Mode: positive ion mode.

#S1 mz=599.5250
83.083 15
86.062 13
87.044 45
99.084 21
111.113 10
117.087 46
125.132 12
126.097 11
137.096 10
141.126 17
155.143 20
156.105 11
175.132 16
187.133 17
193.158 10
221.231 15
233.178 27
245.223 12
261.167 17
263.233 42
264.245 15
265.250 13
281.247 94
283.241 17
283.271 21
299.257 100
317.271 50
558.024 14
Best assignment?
Ion formula probably C36H71O6+. tR 8.8 min.

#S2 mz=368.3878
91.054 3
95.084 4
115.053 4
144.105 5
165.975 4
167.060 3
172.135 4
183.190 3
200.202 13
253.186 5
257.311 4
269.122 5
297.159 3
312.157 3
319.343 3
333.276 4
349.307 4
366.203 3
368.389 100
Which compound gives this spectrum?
Ion formula probably C24H50NO+. A better scan would help confirm this. tR 8.8 min.

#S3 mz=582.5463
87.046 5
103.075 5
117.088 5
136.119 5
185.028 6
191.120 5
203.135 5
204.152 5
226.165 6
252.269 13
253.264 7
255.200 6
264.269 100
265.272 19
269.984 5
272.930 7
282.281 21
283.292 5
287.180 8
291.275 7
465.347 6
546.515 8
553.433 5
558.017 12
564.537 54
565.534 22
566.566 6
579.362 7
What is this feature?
Probably Cer 36:1;O3, C36H71NO4, as [M+H]+. tR 8.8 min.

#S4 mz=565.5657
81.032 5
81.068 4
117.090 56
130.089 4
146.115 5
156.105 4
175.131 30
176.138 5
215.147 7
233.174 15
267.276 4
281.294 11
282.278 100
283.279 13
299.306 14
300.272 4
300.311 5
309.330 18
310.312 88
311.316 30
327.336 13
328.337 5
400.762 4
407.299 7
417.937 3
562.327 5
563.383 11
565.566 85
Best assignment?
Likely N-[2-(hexadecanoylamino)ethyl]octadecanamide, CCCCCCCCCCCCCCCCCC(=O)NCCNC(=O)CCCCCCCCCCCCCCC or a close isomer (C36H72N2O2, [M+H]+). tR 8.9 min.

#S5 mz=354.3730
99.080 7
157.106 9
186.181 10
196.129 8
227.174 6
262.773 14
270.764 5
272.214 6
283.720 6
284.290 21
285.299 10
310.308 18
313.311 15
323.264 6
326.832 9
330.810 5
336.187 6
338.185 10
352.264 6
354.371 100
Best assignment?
Ion formula C23H48NO+; adduct and structure open. A better scan would help confirm this. tR 8.7 min.

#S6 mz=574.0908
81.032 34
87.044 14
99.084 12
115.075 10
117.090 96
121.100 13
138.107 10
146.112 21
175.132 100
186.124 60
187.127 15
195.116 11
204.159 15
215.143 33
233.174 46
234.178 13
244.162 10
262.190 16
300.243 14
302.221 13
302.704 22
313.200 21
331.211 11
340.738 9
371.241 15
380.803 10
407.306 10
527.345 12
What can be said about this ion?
Fragments with one fitting formula: 121.100 C9H13+, 87.044 C4H7O2+. No formula scored well. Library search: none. tR 8.9 min.

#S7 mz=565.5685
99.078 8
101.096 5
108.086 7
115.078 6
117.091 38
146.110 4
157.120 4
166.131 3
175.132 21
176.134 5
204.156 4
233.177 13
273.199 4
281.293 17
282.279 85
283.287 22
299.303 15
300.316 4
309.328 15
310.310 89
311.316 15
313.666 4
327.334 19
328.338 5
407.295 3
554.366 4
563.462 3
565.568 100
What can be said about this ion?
Likely N-[2-(hexadecanoylamino)ethyl]octadecanamide, CCCCCCCCCCCCCCCCCC(=O)NCCNC(=O)CCCCCCCCCCCCCCC or a close isomer (C36H72N2O2, [M+H]+). tR 8.9 min.
Annotated peaks: 101.096 = C6H13O+; 117.091 = C6H13O2+; 281.293 = C18H37N2+; 282.279 = C18H36NO+; 310.310 = C20H40NO+; 565.568 = precursor
Structure candidates for C36H72N2O2 [M+H]+, most likely first: N-[2-(hexadecanoylamino)ethyl]octadecanamide, CCCCCCCCCCCCCCCCCC(=O)NCCNC(=O)CCCCCCCCCCCCCCC 77%; none of these 23%

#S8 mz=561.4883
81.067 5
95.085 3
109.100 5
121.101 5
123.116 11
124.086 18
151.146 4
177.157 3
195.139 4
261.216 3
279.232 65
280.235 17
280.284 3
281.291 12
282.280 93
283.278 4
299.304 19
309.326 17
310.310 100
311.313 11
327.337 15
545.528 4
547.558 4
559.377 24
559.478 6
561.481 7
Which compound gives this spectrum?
Ion formula probably C36H65O4+. A better scan would help confirm this. Some main peaks are unassigned, so the spectrum may be mixed. tR 8.9 min.

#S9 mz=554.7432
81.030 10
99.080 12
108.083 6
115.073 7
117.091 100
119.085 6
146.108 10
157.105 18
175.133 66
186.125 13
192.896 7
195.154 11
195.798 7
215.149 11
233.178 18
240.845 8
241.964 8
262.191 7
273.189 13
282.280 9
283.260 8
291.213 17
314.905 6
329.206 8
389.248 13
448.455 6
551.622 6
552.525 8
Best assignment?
Fragments with one fitting formula: 119.085 C9H11+, 99.080 C6H11O+. No formula scored well. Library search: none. tR 8.8 min.

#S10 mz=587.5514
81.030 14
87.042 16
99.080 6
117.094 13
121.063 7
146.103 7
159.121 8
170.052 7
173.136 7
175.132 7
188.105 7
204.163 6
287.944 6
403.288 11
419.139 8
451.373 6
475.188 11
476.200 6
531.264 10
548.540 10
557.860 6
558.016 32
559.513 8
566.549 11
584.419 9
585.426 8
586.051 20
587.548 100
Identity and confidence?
Fragments with one fitting formula: 99.080 C6H11O+. No formula scored well. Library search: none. tR 9.0 min.

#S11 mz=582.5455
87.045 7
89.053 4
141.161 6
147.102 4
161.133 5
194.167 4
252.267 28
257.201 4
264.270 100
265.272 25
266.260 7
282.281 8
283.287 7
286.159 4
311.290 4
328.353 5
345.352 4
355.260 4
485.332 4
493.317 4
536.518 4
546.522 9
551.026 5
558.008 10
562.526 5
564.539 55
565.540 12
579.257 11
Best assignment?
Ion formula C36H72NO4+; adduct and structure open. tR 8.8 min.

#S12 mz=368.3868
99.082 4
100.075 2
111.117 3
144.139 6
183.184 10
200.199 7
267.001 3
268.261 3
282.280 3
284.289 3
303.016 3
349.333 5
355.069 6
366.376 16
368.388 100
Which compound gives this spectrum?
Ion formula probably C24H50NO+. A better scan would help confirm this. tR 8.9 min.

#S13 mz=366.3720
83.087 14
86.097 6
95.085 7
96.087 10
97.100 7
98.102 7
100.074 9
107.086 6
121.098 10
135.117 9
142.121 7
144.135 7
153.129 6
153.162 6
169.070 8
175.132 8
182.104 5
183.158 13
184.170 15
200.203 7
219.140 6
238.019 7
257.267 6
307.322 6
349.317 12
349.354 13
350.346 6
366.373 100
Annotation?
Ion formula C24H48NO+; adduct and structure open. A better scan would help confirm this. tR 8.9 min.

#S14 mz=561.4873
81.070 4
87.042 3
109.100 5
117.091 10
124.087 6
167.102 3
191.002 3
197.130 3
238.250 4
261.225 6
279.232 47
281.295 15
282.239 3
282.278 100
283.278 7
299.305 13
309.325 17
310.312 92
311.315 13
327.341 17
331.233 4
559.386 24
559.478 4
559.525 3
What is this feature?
Ion formula probably C36H65O4+. A better scan would help confirm this. Some main peaks are unassigned, so the spectrum may be mixed. tR 8.9 min.

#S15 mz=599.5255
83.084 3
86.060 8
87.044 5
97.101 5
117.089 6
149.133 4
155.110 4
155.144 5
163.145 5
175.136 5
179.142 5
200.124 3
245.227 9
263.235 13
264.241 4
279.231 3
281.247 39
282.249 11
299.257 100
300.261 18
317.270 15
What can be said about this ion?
Fragments with one fitting formula: 87.044 C4H7O2+, 86.060 C4H8NO+. No formula scored well. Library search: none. tR 8.8 min.

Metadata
Source: Homo sapiens
MS platform: maXis impact HD
Run details: extract: 90% ethanol-water; method: reverse-phase C18 LC-MS, maXis Impact HD qTOF; material: stool (fecal swab)
Project: American Gut Phase 1 - Metabolomics
Accession: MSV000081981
